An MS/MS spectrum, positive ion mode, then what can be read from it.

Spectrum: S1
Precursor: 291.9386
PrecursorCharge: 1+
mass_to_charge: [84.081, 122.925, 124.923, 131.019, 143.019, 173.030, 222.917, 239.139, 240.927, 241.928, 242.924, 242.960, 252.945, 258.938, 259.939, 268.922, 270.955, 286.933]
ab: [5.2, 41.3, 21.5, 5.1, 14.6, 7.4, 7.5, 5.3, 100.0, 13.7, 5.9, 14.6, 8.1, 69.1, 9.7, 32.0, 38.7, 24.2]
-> Likely inorganic or metal-containing ion. Confidence 0.65. Retention 14 s.

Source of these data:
Organism: Homo sapiens
MS platform: Q Exactive
Study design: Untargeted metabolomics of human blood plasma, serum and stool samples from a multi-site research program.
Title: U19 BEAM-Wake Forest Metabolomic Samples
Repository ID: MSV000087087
